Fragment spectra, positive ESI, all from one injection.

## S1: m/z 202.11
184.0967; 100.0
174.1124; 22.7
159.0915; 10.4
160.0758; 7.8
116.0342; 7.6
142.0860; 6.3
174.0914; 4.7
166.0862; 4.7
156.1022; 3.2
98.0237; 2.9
Small ions: 159.0915 C10H11N2+. Formula: undetermined. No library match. Elutes at 1.3 min.

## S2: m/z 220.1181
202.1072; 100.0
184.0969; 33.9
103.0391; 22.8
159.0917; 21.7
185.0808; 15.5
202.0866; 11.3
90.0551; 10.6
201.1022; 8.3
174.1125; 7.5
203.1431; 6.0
Small ions: 174.1125 C8H16NO3+, 103.0391 C4H7O3+, 90.0551 C3H8NO2+. Formula: undetermined. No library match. Elutes at 1.2 min.

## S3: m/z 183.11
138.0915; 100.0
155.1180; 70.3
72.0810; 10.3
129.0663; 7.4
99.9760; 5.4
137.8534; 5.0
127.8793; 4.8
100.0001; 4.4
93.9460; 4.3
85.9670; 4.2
Small ions: 72.0810 C4H10N+. Formula: undetermined. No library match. Elutes at 3.3 min.

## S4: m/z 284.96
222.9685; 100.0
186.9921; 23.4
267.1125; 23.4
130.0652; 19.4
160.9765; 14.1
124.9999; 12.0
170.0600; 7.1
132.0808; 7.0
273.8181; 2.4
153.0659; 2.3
Formula: undetermined. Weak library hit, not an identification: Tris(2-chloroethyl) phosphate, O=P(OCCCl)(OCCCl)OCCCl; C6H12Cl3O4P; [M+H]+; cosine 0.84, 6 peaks. Elutes at 7.1 min.

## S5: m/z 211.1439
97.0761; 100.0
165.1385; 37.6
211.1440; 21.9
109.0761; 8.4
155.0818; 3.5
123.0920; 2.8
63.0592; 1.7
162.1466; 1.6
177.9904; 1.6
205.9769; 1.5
Small ions: 165.1385 C10H17N2+, 109.0761 C6H9N2+, 97.0761 C5H9N2+. Formula: undetermined. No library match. Elutes at 11.6 min.

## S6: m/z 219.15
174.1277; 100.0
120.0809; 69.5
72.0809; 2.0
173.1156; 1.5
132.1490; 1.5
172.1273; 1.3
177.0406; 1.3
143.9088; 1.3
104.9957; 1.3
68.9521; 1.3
Small ions: 174.1277 C12H16N+, 120.0809 C8H10N+. Formula: undetermined. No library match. Elutes at 9.0 min.

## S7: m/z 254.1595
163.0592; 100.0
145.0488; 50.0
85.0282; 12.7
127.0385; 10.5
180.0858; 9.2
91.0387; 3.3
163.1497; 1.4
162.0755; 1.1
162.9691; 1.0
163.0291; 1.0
Formula: undetermined. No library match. Elutes at 5.2 min.

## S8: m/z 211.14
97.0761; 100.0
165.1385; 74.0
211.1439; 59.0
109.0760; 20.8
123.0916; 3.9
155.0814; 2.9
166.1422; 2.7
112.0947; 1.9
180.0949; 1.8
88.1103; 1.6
Formula: undetermined. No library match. Elutes at 11.7 min.

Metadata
Species named by the depositors: Bacteria
Acquired on: LTQ Orbitrap
This injection: strain: isolate KP093; material: fermentation extract (cells and resin, ethyl acetate); method: LTQ Orbitrap positive mode; medium: ISP-2 broth with sea salt
Dataset: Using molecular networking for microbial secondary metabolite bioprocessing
